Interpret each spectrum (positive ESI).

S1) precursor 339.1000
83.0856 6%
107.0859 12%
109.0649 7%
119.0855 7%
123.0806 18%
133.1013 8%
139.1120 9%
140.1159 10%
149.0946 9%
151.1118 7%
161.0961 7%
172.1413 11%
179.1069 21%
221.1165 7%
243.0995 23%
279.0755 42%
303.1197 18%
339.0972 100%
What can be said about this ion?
By mass alone: 151.1118 C10H15O+, 139.1120 C9H15O+, 133.1013 C10H13+, 123.0806 C8H11O+, 119.0855 C9H11+, 109.0649 C7H9O+, 107.0859 C8H11+, 83.0856 C6H11+. It comes off at 490 s.

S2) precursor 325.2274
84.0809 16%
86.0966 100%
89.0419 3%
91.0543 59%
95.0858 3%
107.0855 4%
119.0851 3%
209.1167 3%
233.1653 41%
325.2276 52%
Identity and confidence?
Likely Denatonium, CC[N+](CC)(CC(=O)Nc1c(C)cccc1C)Cc1ccccc1 (C21H29N2O, [M]+). Likely class: Carboxylic acids and derivatives. It comes off at 412 s.
Peak formulas, by exact mass: 84.0809 C5H10N+; 86.0966 C5H12N+; 91.0543 C7H7+ benzyl/tropylium; 107.0855 C8H11+; 233.1653 C14H21N2O+ loss of C7H8; 325.2276 C21H29N2O+ (precursor)
Structure candidates for C21H29N2O [M]+, most likely first: Denatonium, CC[N+](CC)(CC(=O)Nc1c(C)cccc1C)Cc1ccccc1, p=0.89; other, p=0.11

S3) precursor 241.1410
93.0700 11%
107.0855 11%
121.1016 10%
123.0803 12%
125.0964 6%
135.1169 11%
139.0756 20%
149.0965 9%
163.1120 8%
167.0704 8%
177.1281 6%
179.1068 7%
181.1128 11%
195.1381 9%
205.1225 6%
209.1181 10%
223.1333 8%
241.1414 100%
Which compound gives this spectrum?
Formula candidates: C11H22NaO4+, score 0.11. It comes off at 435 s.

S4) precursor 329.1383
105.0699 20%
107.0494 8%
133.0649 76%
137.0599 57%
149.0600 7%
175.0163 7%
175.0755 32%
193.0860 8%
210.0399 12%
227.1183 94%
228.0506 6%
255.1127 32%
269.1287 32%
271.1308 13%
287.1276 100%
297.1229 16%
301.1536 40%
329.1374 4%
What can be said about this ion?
Likely formula C19H20O5 ([M+H]+, ion C19H21O5+). It comes off at 457 s.
Peak formulas, by exact mass: 105.0699 C8H9+; 107.0494 C7H7O+; 133.0649 C9H9O+; 137.0599 C8H9O2+; 149.0600 C9H9O2+; 175.0755 C11H11O2+; 193.0860 C11H13O3+; 287.1276 C17H19O4+ loss of C2H2O; 329.1374 C19H21O5+ (precursor)
Structure candidates for C19H20O5 [M+H]+, most likely first: 1-[4-[3-(4-acetylphenoxy)-2-hydroxypropoxy]phenyl]ethanone, CC(=O)c1ccc(OCC(O)COc2ccc(C(C)=O)cc2)cc1, p=0.20; 1-[2-[3-(2-acetylphenoxy)-2-hydroxypropoxy]phenyl]ethanone, CC(=O)c1ccccc1OCC(O)COc1ccccc1C(C)=O, p=0.06; other, p=0.74

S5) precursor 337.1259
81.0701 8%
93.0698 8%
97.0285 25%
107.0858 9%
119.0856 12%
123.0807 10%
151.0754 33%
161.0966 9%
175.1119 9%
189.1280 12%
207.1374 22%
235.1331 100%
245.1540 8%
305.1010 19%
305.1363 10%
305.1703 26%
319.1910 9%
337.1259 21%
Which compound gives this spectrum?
Tentative composition C15H22NaO7+. It comes off at 486 s.
Peak formulas, by exact mass: 81.0701 C6H9+; 93.0698 C7H9+; 97.0285 C5H5O2+; 107.0858 C8H11+; 119.0856 C9H11+; 123.0807 C8H11O+; 151.0754 C9H11O2+; 161.0966 C11H13O+; 175.1119 C12H15O+; 189.1280 C13H17O+; 207.1374 C13H19O2+; 235.1331 C14H19O3+; 305.1010 C14H18NaO6+ loss of CH4O; 337.1259 C15H22NaO7+ (precursor)

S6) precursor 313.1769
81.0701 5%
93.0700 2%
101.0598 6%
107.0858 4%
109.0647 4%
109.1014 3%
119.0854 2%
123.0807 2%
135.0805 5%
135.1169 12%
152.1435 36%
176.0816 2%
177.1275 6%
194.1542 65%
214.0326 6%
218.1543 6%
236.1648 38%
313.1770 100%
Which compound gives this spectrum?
The ion is C18H26NaO3+. This ion alone may not settle the call. Some main peaks are unassigned, so the spectrum may be mixed. It comes off at 492 s.

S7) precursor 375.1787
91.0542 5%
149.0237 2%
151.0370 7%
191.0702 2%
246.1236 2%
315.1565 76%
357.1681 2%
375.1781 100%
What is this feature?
Likely formula C19H28O6 ([M+Na]+, ion C19H28NaO6+). It comes off at 450 s.
Peak formulas, by exact mass: 91.0542 C7H7+; 151.0370 C6H8NaO3+; 315.1565 C17H24NaO4+ loss of C2H4O2; 375.1781 C19H28NaO6+ (precursor)

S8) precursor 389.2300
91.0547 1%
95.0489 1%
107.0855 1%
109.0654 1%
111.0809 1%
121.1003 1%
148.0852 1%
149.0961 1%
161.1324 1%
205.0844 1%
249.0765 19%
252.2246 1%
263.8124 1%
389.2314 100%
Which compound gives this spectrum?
Tentative composition C21H34NaO5+. It comes off at 492 s.

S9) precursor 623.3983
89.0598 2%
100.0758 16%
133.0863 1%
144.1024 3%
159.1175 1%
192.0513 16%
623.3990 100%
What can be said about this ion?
Tentative composition C29H60NaO12+. This ion alone may not settle the call. It comes off at 434 s.

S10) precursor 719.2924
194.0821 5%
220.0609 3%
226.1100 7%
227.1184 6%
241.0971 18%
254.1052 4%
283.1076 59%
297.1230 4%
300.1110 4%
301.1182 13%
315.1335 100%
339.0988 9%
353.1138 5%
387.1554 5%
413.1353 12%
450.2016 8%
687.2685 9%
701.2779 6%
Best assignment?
Formula candidates: C37H43N4O11+, score 0.16. It comes off at 495 s.

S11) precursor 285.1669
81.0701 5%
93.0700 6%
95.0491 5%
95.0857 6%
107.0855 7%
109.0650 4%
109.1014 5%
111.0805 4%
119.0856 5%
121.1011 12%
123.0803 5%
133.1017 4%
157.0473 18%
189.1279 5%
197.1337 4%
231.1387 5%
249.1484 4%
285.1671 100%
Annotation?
By mass alone: 133.1017 C10H13+, 121.1011 C9H13+, 119.0856 C9H11+, 109.1014 C8H13+, 107.0855 C8H11+, 95.0857 C7H11+, 93.0700 C7H9+, 81.0701 C6H9+. It comes off at 446 s.

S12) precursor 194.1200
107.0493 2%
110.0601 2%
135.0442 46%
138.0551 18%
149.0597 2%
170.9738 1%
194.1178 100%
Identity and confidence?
Likely formula C11H15NO2 ([M+H]+, ion C11H16NO2+). It comes off at 420 s.
Peak formulas, by exact mass: 107.0493 C7H7O+ loss of C4H9NO; 110.0601 C6H8NO+ loss of C5H8O; 135.0442 C8H7O2+ loss of C3H9N; 138.0551 C7H8NO2+ loss of C4H8; 149.0597 C9H9O2+ loss of C2H7N; 194.1178 C11H16NO2+ (precursor)
Structure candidates for C11H15NO2 [M+H]+, most likely first: Isobutamben, CC(C)COC(=O)c1ccc(N)cc1, p=0.10; other, p=0.90

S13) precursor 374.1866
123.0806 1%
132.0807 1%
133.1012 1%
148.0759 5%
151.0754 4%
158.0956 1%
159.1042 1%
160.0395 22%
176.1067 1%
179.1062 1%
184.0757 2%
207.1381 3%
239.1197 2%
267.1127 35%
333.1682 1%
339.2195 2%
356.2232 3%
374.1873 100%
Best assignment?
Likely formula C23H23N3O2 ([M+H]+, ion C23H24N3O2+). It comes off at 479 s.
Peak formulas, by exact mass: 123.0806 C8H11O+; 148.0759 C9H10NO+; 151.0754 C9H11O2+; 160.0395 C9H6NO2+; 184.0757 C12H10NO+; 207.1381 C13H19O2+; 267.1127 C16H15N2O2+; 374.1873 C23H24N3O2+ (precursor)

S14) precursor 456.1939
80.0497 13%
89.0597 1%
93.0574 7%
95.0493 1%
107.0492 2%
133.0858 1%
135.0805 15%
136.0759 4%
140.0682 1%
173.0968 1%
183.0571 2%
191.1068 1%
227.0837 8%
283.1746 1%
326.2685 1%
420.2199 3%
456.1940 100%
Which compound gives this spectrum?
By mass alone: 136.0759 C8H10NO+, 135.0805 C9H11O+, 107.0492 C7H7O+, 89.0597 C4H9O2+, 80.0497 C5H6N+. Often a marker: 136.0759 (tyrosine immonium); isomers are possible. It comes off at 458 s.

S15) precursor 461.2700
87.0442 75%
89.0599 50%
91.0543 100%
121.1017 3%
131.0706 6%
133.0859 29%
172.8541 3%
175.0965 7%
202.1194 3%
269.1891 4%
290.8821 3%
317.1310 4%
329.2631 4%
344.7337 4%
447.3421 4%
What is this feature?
By mass alone: 133.0859 C6H13O3+, 131.0706 C6H11O3+, 91.0543 C7H7+, 89.0599 C4H9O2+, 87.0442 C4H7O2+. Often a marker: 133.0859 (polyethylene glycol unit), 91.0543 (benzyl or tropylium), 89.0599 (polyethylene glycol unit); isomers are possible. It comes off at 408 s.

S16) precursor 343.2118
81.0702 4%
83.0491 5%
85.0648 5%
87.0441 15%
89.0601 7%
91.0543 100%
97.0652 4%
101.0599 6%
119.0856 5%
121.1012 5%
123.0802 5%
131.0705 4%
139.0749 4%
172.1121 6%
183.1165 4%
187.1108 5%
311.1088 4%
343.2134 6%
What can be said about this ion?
Tentative composition C18H31O6+. It comes off at 415 s.
Peak formulas, by exact mass: 83.0491 C5H7O+; 85.0648 C5H9O+; 87.0441 C4H7O2+; 89.0601 C4H9O2+; 91.0543 C7H7+; 101.0599 C5H9O2+; 119.0856 C9H11+; 121.1012 C9H13+; 123.0802 C8H11O+; 131.0705 C6H11O3+; 139.0749 C8H11O2+; 183.1165 C14H15+; 343.2134 C18H31O6+ (precursor)

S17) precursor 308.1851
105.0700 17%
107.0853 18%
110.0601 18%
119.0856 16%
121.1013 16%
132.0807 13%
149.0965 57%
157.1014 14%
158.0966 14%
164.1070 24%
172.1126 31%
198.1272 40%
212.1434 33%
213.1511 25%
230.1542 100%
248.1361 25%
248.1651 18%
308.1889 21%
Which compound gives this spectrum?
Tentative composition C17H26NO4+. It comes off at 494 s.
Peak formulas, by exact mass: 105.0700 C8H9+; 107.0853 C8H11+; 110.0601 C6H8NO+; 119.0856 C9H11+; 121.1013 C9H13+; 132.0807 C9H10N+; 149.0965 C10H13O+; 157.1014 C12H13+; 158.0966 C11H12N+; 164.1070 C10H14NO+; 172.1126 C12H14N+; 198.1272 C14H16N+; 212.1434 C15H18N+ loss of C2H8O4; 213.1511 C15H19N+•; 230.1542 C15H20NO+ loss of C2H6O3; 248.1651 C15H22NO2+ loss of C2H4O2; 308.1889 C17H26NO4+ (precursor)

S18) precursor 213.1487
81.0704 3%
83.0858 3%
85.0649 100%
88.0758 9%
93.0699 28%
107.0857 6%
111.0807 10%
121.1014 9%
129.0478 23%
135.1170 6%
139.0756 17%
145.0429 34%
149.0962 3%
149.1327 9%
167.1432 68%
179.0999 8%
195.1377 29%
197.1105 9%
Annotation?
Precursor loses H2O to 195.1377, CH2O2 to 167.1432. By mass alone: 167.1432 C11H19O+, 149.1327 C11H17+, 135.1170 C10H15+, 121.1014 C9H13+, 111.0807 C7H11O+, 107.0857 C8H11+, 93.0699 C7H9+, 85.0649 C5H9O+. It comes off at 493 s.

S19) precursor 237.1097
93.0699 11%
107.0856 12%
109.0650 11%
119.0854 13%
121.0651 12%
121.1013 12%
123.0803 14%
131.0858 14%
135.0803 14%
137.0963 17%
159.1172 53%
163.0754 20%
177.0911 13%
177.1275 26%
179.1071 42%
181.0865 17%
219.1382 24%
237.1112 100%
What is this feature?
Tentative composition C11H18NaO4+. It comes off at 413 s.
Peak formulas, by exact mass: 93.0699 C7H9+; 107.0856 C8H11+; 109.0650 C7H9O+; 119.0854 C9H11+; 121.0651 C8H9O+; 121.1013 C9H13+; 123.0803 C8H11O+; 131.0858 C10H11+; 135.0803 C9H11O+; 137.0963 C9H13O+; 163.0754 C10H11O2+ loss of CH7NaO2; 177.0911 C11H13O2+ loss of H5NaO2; 179.1071 C11H15O2+ loss of H3NaO2; 181.0865 C10H13O3+ loss of CH5NaO; 237.1112 C11H18NaO4+ (precursor)

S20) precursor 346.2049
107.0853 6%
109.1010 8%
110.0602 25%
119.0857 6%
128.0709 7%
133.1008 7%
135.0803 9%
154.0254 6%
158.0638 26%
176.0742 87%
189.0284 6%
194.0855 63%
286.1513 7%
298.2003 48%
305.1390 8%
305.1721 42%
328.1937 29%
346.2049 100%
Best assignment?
Tentative composition C17H32NO4S+. It comes off at 488 s.
Peak formulas, by exact mass: 107.0853 C8H11+; 109.1010 C8H13+; 110.0602 C6H8NO+; 119.0857 C9H11+; 128.0709 C6H10NO2+; 133.1008 C10H13+; 135.0803 C9H11O+; 158.0638 C7H12NOS+; 176.0742 C7H14NO2S+; 194.0855 C7H16NO3S+; 328.1937 C17H30NO3S+ loss of H2O; 346.2049 C17H32NO4S+ (precursor)

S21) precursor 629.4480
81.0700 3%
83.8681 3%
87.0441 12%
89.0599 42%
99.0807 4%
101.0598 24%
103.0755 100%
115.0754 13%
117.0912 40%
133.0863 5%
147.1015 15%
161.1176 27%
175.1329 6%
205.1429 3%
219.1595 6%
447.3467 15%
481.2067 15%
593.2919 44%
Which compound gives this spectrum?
Likely formula C31H64O12 ([M+H]+, ion C31H65O12+). It comes off at 504 s.
Peak formulas, by exact mass: 87.0441 C4H7O2+; 89.0599 C4H9O2+; 99.0807 C6H11O+; 101.0598 C5H9O2+; 103.0755 C5H11O2+; 115.0754 C6H11O2+; 117.0912 C6H13O2+; 133.0863 C6H13O3+; 147.1015 C7H15O3+; 161.1176 C8H17O3+; 175.1329 C9H19O3+; 219.1595 C11H23O4+
Structure candidates for C31H64O12 [M+H]+, most likely first: COCC(O)COC(C)COC(C)COC(C)COC(C)COC(C)COC(C)COC(C)COC(C)COC(C)CO, p=0.16; COCCOCCOCCOC(C)COC(C)COC(C)COC(C)COC(C)COC(C)COC(C)COCCOC (in silico), p=0.04; other, p=0.80

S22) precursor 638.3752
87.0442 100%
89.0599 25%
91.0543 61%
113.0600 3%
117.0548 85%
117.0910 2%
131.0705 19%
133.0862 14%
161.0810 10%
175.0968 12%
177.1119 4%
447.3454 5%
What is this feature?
Likely formula C30H52O13 ([M+NH4]+, ion C30H56NO13+). It comes off at 482 s.
Peak formulas, by exact mass: 87.0442 C4H7O2+; 89.0599 C4H9O2+; 91.0543 C7H7+; 117.0548 C5H9O3+; 131.0705 C6H11O3+; 133.0862 C6H13O3+; 161.0810 C7H13O4+; 175.0968 C8H15O4+; 177.1119 C8H17O4+
Structure candidates for C30H52O13 [M+NH4]+, most likely first: O=C(O)CCOCCOCCOCCOCCOCCOCCOCCOCCOCCOCCOCc1ccccc1, p=0.20; COC(=O)COCCOCCOCCOCCOCCOCCOCCOCCOCCOCCOCc1ccccc1, p=0.17; O=C(CCOCCOCCOCCOCCOCCOCCOCCOCCOCCOCCO)OCc1ccccc1, p=0.09; COC(=O)CCOCCOCCOCCOCCOCCOCCOCCOCCOCCOCCOc1ccccc1, p=0.03; other, p=0.51

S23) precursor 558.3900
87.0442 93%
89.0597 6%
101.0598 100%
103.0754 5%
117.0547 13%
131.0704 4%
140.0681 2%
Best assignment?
By mass alone: 117.0547 C5H9O3+, 101.0598 C5H9O2+, 89.0597 C4H9O2+, 87.0442 C4H7O2+. It comes off at 480 s.

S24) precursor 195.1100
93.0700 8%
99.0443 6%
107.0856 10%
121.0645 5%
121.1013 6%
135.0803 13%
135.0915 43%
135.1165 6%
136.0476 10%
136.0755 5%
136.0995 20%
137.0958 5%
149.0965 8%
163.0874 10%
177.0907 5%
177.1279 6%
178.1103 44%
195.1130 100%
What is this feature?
Likely formula C10H14N2O2 ([M+H]+, ion C10H15N2O2+). It comes off at 421 s.
Peak formulas, by exact mass: 93.0700 C7H9+; 99.0443 C5H7O2+ loss of C5H8N2; 107.0856 C8H11+ loss of C2H4N2O2; 121.0645 C8H9O+ loss of C2H6N2O; 121.1013 C9H13+ loss of CH2N2O2; 135.0803 C9H11O+ loss of CH4N2O; 135.0915 C8H11N2+ loss of C2H4O2; 136.0755 C8H10NO+ loss of C2H5NO; 136.0995 C8H12N2+•; 137.0958 C9H13O+ loss of CH2N2O; 163.0874 C9H11N2O+ loss of CH4O; 178.1103 C10H14N2O+•; 195.1130 C10H15N2O2+ (precursor)

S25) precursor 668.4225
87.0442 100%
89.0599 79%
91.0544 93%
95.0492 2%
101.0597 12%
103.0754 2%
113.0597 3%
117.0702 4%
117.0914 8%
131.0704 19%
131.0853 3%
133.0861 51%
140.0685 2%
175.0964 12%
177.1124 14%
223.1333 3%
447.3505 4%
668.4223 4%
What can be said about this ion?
Tentative composition C32H62NO13+. It comes off at 449 s.
Peak formulas, by exact mass: 87.0442 C4H7O2+; 89.0599 C4H9O2+; 91.0544 C7H7+; 101.0597 C5H9O2+; 117.0914 C6H13O2+; 131.0704 C6H11O3+; 133.0861 C6H13O3+; 175.0964 C8H15O4+; 177.1124 C8H17O4+; 668.4223 C32H62NO13+ (precursor)

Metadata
Organism: Pseudo-nitzschia delicatissima
Mass spectrometer: Q-Exactive
Run details: material: culture dissolved organic matter; extract: unfiltered
Title: Pseudonitzschia Metabolomes
Tags: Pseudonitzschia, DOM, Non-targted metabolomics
